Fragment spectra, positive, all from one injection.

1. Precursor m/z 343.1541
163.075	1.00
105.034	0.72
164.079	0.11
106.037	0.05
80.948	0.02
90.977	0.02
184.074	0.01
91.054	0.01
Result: [M+H]+ of C20H22O5; best candidate, uncertain: Di(propylene glycol) dibenzoate, CC(COCC(C)OC(=O)c1ccccc1)OC(=O)c1ccccc1. Class: Benzene and substituted derivatives. tR 5.1 min.
Assigned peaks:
  m/z 105.034 C7H5O+
  m/z 163.075 C10H11O2+
Possible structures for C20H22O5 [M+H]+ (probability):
  Di(propylene glycol) dibenzoate, CC(COCC(C)OC(=O)c1ccccc1)OC(=O)c1ccccc1: 61%
  2-(2-benzoyloxypropoxy)propyl benzoate, CC(COC(=O)c1ccccc1)OCC(C)OC(=O)c1ccccc1: 11%
  3-(3-benzoyloxypropoxy)propyl benzoate, O=C(OCCCOCCCOC(=O)c1ccccc1)c1ccccc1: 10%
  2-(1-benzoyloxypropan-2-yloxy)propyl benzoate, CC(COC(=O)c1ccccc1)OC(C)COC(=O)c1ccccc1: 9%
  not listed: 9%

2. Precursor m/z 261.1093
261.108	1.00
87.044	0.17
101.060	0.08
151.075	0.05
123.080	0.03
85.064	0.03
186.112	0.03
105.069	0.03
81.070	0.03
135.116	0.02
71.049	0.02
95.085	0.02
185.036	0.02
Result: Small ions: 135.116 C10H15+, 105.069 C8H9+, 95.085 C7H11+, 87.044 C4H7O2+, 81.070 C6H9+. Candidate ion formulas, none certain: C10H22KO5+, score 0.14; C10H17N2O6+, score 0.14. tR 5.1 min.

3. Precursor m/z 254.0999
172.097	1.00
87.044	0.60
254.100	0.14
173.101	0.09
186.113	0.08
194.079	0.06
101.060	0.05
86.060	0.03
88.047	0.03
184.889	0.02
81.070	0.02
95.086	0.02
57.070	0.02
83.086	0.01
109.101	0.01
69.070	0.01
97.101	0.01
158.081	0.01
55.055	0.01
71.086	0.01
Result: [M+Na]+ of C10H17NO5; best candidate, uncertain: 2-[acetyl(2-acetyloxyethyl)amino]ethyl acetate, CC(=O)OCCN(CCOC(C)=O)C(C)=O. Class: Carboxylic acids and derivatives. tR 5.2 min.
Assigned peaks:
  m/z 87.044 C4H7O2+
  m/z 101.060 C5H9O2+
  m/z 172.097 C8H14NO3+ (loss of C2H3NaO2)
  m/z 186.113 C9H16NO3+ (loss of CHNaO2)
  m/z 194.079 C8H13NNaO3+ (loss of C2H4O2)
  m/z 254.100 C10H17NNaO5+ (precursor)
Possible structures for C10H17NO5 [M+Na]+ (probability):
  2-[acetyl(2-acetyloxyethyl)amino]ethyl acetate, CC(=O)OCCN(CCOC(C)=O)C(C)=O: 65%
  not listed: 35%

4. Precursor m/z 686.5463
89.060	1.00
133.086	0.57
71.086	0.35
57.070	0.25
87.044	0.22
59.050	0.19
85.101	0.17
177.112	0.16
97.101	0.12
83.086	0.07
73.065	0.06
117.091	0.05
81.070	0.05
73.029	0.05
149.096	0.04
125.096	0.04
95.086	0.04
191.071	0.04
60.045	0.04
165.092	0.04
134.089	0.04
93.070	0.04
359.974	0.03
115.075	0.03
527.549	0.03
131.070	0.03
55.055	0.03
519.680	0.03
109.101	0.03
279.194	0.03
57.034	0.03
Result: Tentatively CCCCCCCCCCCCCCCOCCOCCOCCOCCOCCOCCOCCOCCOCCOCCO or a related isomer (C35H72O11, [M+NH4]+). Class: Organooxygen compounds. tR 5.2 min.
Assigned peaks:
  m/z 57.070 C4H9+
  m/z 59.050 C3H7O+
  m/z 71.086 C5H11+
  m/z 73.029 C3H5O2+
  m/z 73.065 C4H9O+
  m/z 81.070 C6H9+
  m/z 83.086 C6H11+
  m/z 85.101 C6H13+
  m/z 87.044 C4H7O2+
  m/z 89.060 C4H9O2+
  m/z 97.101 C7H13+
  m/z 117.091 C6H13O2+
  m/z 133.086 C6H13O3+
  m/z 149.096 C10H13O+
  m/z 177.112 C8H17O4+
Possible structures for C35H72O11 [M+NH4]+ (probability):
  CCCCCCCCCCCCCCCOCCOCCOCCOCCOCCOCCOCCOCCOCCOCCO: 40%
  not listed: 60%

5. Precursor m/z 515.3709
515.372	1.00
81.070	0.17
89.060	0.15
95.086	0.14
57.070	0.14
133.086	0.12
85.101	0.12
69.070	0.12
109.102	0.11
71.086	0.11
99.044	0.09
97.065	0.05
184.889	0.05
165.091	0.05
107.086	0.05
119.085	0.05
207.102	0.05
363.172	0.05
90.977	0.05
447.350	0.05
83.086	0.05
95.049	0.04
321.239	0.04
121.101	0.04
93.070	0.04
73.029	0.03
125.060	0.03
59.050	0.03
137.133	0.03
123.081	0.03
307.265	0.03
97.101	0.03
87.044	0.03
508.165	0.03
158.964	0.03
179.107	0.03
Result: Ion C30H52NaO5+, likely [M+Na]+ of C30H52O5; structure open. This ion alone may not settle the call. tR 5.3 min.
Assigned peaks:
  m/z 57.070 C4H9+
  m/z 59.050 C3H7O+
  m/z 69.070 C5H9+
  m/z 71.086 C5H11+
  m/z 73.029 C3H5O2+
  m/z 81.070 C6H9+
  m/z 83.086 C6H11+
  m/z 85.101 C6H13+
  m/z 87.044 C4H7O2+
  m/z 93.070 C7H9+
  m/z 95.049 C6H7O+
  m/z 95.086 C7H11+
  m/z 97.065 C6H9O+
  m/z 97.101 C7H13+
  m/z 99.044 C5H7O2+
  m/z 107.086 C8H11+
  m/z 109.102 C8H13+
  m/z 119.085 C9H11+
  m/z 125.060 C7H9O2+
  m/z 137.133 C10H17+
  m/z 165.091 C10H13O2+
  m/z 179.107 C11H15O2+
  m/z 207.102 C12H15O3+
  m/z 321.239 C18H34NaO3+
  m/z 515.372 C30H52NaO5+ (precursor)

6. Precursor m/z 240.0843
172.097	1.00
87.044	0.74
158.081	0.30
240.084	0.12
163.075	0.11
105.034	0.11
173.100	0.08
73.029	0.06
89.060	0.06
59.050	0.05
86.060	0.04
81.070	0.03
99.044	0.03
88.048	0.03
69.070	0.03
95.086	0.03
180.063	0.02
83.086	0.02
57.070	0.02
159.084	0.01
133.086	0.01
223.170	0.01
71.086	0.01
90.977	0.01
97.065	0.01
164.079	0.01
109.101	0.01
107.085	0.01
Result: Tentative composition C9H15NNaO5+. This ion alone may not settle the call. tR 5.3 min.
Assigned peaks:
  m/z 59.050 C3H7O+
  m/z 73.029 C3H5O2+
  m/z 86.060 C4H8NO+
  m/z 87.044 C4H7O2+
  m/z 89.060 C4H9O2+
  m/z 105.034 C7H5O+
  m/z 158.081 C7H12NO3+ (loss of C2H3NaO2)
  m/z 172.097 C8H14NO3+ (loss of CHNaO2)
  m/z 240.084 C9H15NNaO5+ (precursor)

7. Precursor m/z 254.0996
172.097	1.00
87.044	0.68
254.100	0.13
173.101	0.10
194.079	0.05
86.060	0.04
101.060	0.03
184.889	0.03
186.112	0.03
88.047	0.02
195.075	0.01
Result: [M+Na]+ of C10H17NO5; best candidate, uncertain: 2-[acetyl(2-acetyloxyethyl)amino]ethyl acetate, CC(=O)OCCN(CCOC(C)=O)C(C)=O. Class: Carboxylic acids and derivatives. tR 5.5 min.
Assigned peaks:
  m/z 86.060 C4H8NO+
  m/z 87.044 C4H7O2+
  m/z 172.097 C8H14NO3+ (loss of C2H3NaO2)
  m/z 194.079 C8H13NNaO3+ (loss of C2H4O2)
  m/z 254.100 C10H17NNaO5+ (precursor)
Possible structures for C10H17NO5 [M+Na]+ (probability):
  2-[acetyl(2-acetyloxyethyl)amino]ethyl acetate, CC(=O)OCCN(CCOC(C)=O)C(C)=O: 65%
  not listed: 35%

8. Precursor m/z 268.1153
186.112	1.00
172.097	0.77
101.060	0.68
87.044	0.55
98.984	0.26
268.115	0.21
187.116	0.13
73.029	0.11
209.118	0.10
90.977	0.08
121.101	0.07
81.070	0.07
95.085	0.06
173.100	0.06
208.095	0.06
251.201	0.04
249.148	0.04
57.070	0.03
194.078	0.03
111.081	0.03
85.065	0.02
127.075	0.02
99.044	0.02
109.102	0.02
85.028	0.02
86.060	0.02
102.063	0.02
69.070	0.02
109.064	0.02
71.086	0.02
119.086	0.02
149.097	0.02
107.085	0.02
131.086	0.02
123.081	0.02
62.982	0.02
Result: Ion C11H19NNaO5+, likely [M+Na]+ of C11H19NO5; structure open. Class: Carboxylic acids and derivatives. This ion alone may not settle the call. tR 5.5 min.
Assigned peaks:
  m/z 73.029 C3H5O2+
  m/z 81.070 C6H9+
  m/z 87.044 C4H7O2+
  m/z 95.085 C7H11+
  m/z 101.060 C5H9O2+
  m/z 172.097 C8H14NO3+ (loss of C3H5NaO2)
  m/z 186.112 C9H16NO3+ (loss of C2H3NaO2)
  m/z 208.095 C9H15NNaO3+ (loss of C2H4O2)
  m/z 268.115 C11H19NNaO5+ (precursor)

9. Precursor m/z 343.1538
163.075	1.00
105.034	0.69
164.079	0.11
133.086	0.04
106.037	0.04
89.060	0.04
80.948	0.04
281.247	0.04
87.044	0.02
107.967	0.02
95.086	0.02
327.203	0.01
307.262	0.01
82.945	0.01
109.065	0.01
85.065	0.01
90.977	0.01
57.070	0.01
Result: [M+H]+ of C20H22O5; best candidate, uncertain: Di(propylene glycol) dibenzoate, CC(COCC(C)OC(=O)c1ccccc1)OC(=O)c1ccccc1. Class: Benzene and substituted derivatives. tR 5.6 min.
Assigned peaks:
  m/z 105.034 C7H5O+
  m/z 163.075 C10H11O2+
Possible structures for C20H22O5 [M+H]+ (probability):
  Di(propylene glycol) dibenzoate, CC(COCC(C)OC(=O)c1ccccc1)OC(=O)c1ccccc1: 60%
  2-(2-benzoyloxypropoxy)propyl benzoate, CC(COC(=O)c1ccccc1)OCC(C)OC(=O)c1ccccc1: 11%
  3-(3-benzoyloxypropoxy)propyl benzoate, O=C(OCCCOCCCOC(=O)c1ccccc1)c1ccccc1: 10%
  2-(1-benzoyloxypropan-2-yloxy)propyl benzoate, CC(COC(=O)c1ccccc1)OC(C)COC(=O)c1ccccc1: 9%
  not listed: 10%

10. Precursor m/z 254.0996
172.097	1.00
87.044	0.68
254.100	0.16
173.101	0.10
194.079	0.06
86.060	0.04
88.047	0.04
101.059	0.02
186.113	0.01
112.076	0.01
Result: [M+Na]+ of C10H17NO5; best candidate, uncertain: 2-[acetyl(2-acetyloxyethyl)amino]ethyl acetate, CC(=O)OCCN(CCOC(C)=O)C(C)=O. Class: Carboxylic acids and derivatives. tR 5.7 min.
Assigned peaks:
  m/z 87.044 C4H7O2+
  m/z 172.097 C8H14NO3+ (loss of C2H3NaO2)
  m/z 194.079 C8H13NNaO3+ (loss of C2H4O2)
  m/z 254.100 C10H17NNaO5+ (precursor)
Possible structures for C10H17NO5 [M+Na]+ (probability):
  2-[acetyl(2-acetyloxyethyl)amino]ethyl acetate, CC(=O)OCCN(CCOC(C)=O)C(C)=O: 65%
  not listed: 35%

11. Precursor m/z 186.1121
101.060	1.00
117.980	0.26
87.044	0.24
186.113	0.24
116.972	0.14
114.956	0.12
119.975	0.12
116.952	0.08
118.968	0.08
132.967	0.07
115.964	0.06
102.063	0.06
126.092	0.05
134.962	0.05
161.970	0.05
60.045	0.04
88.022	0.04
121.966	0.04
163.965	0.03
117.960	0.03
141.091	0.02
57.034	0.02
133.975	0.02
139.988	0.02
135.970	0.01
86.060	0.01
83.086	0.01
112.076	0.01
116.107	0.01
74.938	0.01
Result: Tentative composition C9H16NO3+. tR 5.7 min.
Assigned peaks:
  m/z 87.044 C4H7O2+ (loss of C5H9NO)
  m/z 101.060 C5H9O2+ (loss of C4H7NO)
  m/z 126.092 C7H12NO+ (loss of C2H4O2)
  m/z 186.113 C9H16NO3+ (precursor)

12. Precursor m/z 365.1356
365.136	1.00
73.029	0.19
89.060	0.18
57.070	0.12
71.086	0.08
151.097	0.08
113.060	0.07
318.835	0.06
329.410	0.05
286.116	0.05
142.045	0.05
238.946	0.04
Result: [M+Na]+ of C20H22O5; best candidate, uncertain: Di(propylene glycol) dibenzoate, CC(COCC(C)OC(=O)c1ccccc1)OC(=O)c1ccccc1. Class: Benzene and substituted derivatives. This ion alone may not settle the call. tR 5.8 min.
Assigned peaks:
  m/z 57.070 C4H9+
  m/z 71.086 C5H11+
  m/z 73.029 C3H5O2+
  m/z 113.060 C6H9O2+
  m/z 151.097 C6H15O4+
  m/z 365.136 C20H22NaO5+ (precursor)

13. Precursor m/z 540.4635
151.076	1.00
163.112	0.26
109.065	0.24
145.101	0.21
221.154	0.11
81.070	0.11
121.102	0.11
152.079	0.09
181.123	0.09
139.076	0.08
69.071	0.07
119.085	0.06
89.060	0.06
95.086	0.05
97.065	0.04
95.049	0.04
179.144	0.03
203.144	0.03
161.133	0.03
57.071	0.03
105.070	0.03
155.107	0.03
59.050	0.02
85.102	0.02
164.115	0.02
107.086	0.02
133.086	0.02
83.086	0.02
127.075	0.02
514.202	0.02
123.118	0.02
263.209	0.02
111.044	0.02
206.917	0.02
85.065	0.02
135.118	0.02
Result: Tentative composition C32H62NO5+. This ion alone may not settle the call. tR 5.9 min.
Assigned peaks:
  m/z 69.071 C5H9+
  m/z 81.070 C6H9+
  m/z 95.086 C7H11+
  m/z 109.065 C7H9O+
  m/z 119.085 C9H11+
  m/z 139.076 C8H11O2+
  m/z 145.101 C11H13+
  m/z 151.076 C9H11O2+
  m/z 163.112 C11H15O+
  m/z 181.123 C11H17O2+
  m/z 221.154 C14H21O2+

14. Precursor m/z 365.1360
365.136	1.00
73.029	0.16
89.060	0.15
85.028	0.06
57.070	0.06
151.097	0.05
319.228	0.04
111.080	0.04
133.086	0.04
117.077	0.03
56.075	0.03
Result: Tentatively Di(propylene glycol) dibenzoate, CC(COCC(C)OC(=O)c1ccccc1)OC(=O)c1ccccc1 or a related isomer (C20H22O5, [M+Na]+). This ion alone may not settle the call. tR 6.0 min.
Assigned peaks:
  m/z 57.070 C4H9+
  m/z 73.029 C3H5O2+
  m/z 85.028 C4H5O2+
  m/z 111.080 C7H11O+
  m/z 151.097 C6H15O4+
  m/z 365.136 C20H22NaO5+ (precursor)

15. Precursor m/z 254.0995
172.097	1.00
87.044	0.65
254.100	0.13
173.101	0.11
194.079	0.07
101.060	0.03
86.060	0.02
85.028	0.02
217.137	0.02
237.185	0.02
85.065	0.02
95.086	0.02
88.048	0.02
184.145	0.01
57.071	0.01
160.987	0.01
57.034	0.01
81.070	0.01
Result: [M+Na]+ of C10H17NO5; best candidate, uncertain: 2-[acetyl(2-acetyloxyethyl)amino]ethyl acetate, CC(=O)OCCN(CCOC(C)=O)C(C)=O. Class: Carboxylic acids and derivatives. tR 6.0 min.
Assigned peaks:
  m/z 87.044 C4H7O2+
  m/z 172.097 C8H14NO3+ (loss of C2H3NaO2)
  m/z 194.079 C8H13NNaO3+ (loss of C2H4O2)
  m/z 254.100 C10H17NNaO5+ (precursor)
Possible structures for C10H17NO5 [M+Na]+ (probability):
  2-[acetyl(2-acetyloxyethyl)amino]ethyl acetate, CC(=O)OCCN(CCOC(C)=O)C(C)=O: 64%
  not listed: 36%

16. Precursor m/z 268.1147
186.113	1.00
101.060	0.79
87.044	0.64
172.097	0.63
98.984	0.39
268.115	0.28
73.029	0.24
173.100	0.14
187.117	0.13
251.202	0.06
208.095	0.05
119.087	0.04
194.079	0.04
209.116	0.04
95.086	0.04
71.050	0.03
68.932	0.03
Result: Ion C11H19NNaO5+, likely [M+Na]+ of C11H19NO5; structure open. Class: Carboxylic acids and derivatives. This ion alone may not settle the call. tR 6.1 min.
Assigned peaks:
  m/z 73.029 C3H5O2+
  m/z 87.044 C4H7O2+
  m/z 101.060 C5H9O2+
  m/z 172.097 C8H14NO3+ (loss of C3H5NaO2)
  m/z 186.113 C9H16NO3+ (loss of C2H3NaO2)
  m/z 208.095 C9H15NNaO3+ (loss of C2H4O2)
  m/z 268.115 C11H19NNaO5+ (precursor)

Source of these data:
Organism or sample type: Homo sapiens
MS platform: Q Exactive
Study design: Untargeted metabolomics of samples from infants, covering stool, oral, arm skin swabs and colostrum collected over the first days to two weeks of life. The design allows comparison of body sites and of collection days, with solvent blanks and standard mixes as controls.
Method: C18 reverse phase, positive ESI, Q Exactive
Extract: ethanol-water (9:1)
Material: oral cavity swab
Time: day 6
Tags: SEED, untargeted metabolomics, fecal
